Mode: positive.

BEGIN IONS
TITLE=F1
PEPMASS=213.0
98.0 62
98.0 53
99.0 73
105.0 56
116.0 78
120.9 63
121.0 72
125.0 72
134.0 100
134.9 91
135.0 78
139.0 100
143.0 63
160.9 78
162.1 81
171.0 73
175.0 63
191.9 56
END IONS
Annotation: Reads as inorganic or metal-containing ion. (p = 0.65). It comes off at 143 s.

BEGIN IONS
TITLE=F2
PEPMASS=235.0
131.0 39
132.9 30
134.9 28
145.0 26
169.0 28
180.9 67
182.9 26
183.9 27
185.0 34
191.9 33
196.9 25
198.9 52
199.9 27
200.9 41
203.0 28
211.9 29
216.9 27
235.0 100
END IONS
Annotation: Reads as inorganic or metal-containing ion. (p = 0.65). It comes off at 158 s.

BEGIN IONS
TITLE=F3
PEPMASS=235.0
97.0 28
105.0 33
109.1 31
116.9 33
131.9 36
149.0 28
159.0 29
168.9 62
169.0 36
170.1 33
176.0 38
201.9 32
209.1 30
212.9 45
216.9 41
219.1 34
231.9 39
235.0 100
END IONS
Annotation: Reads as inorganic or metal-containing ion. (p = 0.65). It comes off at 159 s.

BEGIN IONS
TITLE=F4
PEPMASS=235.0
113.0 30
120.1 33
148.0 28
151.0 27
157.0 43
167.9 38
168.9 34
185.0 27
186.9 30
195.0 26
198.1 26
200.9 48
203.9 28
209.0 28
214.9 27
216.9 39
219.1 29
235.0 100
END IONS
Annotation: Reads as inorganic or metal-containing ion. (p = 0.65). It comes off at 164 s.

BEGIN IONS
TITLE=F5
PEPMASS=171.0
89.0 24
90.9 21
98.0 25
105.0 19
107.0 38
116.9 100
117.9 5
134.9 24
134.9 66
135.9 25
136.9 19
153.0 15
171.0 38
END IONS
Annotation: Reads as inorganic or metal-containing ion. (p = 0.65). It comes off at 166 s.

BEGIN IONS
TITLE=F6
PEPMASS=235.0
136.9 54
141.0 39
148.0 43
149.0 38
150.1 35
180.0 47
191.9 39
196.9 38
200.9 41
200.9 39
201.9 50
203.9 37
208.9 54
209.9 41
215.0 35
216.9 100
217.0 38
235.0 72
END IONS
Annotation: Reads as inorganic or metal-containing ion. (p = 0.65). It comes off at 181 s.

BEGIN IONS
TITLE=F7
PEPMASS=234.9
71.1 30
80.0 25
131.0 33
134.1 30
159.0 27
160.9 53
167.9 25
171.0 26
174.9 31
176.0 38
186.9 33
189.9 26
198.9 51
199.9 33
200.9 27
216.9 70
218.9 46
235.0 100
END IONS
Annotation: Reads as inorganic or metal-containing ion. (p = 0.65). It comes off at 194 s.

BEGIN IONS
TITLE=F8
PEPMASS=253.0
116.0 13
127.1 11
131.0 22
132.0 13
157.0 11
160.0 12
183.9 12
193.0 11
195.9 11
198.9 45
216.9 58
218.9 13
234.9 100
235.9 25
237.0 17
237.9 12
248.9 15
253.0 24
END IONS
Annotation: Reads as inorganic or metal-containing ion. (p = 0.65). It comes off at 197 s.

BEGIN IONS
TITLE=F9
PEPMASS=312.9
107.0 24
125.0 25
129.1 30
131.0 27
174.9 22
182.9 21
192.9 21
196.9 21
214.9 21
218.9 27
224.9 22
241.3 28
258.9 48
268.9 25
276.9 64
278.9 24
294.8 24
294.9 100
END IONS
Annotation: Reads as inorganic or metal-containing ion. (p = 0.65). It comes off at 206 s.

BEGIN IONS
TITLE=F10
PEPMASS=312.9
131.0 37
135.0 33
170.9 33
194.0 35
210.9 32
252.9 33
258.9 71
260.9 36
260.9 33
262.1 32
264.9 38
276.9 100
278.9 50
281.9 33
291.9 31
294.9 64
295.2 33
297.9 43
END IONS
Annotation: Reads as inorganic or metal-containing ion. (p = 0.65). It comes off at 209 s.

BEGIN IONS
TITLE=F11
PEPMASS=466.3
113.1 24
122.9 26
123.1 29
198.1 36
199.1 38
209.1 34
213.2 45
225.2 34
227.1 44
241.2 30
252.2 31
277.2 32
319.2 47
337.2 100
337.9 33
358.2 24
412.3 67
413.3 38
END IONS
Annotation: Ion formula probably C26H44NO6+. Class: Steroids and steroid derivatives. (p = 0.79). It comes off at 258 s.

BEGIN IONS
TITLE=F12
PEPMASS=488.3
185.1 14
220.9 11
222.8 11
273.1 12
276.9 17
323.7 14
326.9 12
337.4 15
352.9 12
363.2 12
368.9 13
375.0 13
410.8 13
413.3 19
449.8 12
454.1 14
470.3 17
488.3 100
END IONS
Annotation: Ion formula probably C26H43NNaO6+. Another ion of the same compound would help confirm this. It comes off at 258 s.

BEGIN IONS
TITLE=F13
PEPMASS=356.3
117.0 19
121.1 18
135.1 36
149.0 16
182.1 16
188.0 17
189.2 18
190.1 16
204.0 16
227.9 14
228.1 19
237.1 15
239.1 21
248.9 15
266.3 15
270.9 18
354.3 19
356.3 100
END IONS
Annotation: Ion formula probably C18H39NNaO4+. Another ion of the same compound would help confirm this. It comes off at 277 s.

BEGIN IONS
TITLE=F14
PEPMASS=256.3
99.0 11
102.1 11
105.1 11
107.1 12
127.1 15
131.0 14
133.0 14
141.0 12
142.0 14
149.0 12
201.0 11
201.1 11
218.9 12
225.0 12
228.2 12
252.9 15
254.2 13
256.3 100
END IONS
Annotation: Ion formula probably C16H34NO+. It comes off at 307 s.

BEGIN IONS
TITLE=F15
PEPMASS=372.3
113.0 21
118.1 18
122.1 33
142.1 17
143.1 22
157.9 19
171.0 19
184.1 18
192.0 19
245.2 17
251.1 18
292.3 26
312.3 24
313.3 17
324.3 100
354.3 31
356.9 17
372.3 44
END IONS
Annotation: Ion formula probably C22H46NO3+. A better scan would help confirm this. It comes off at 387 s.

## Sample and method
Organism listed for the study: Bryozoan and Tunicates
MS platform: maXis
Study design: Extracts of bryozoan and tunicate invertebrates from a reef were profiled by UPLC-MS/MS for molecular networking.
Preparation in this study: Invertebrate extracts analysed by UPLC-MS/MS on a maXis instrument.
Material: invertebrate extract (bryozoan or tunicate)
Method: UPLC-MS/MS, maXis
Title: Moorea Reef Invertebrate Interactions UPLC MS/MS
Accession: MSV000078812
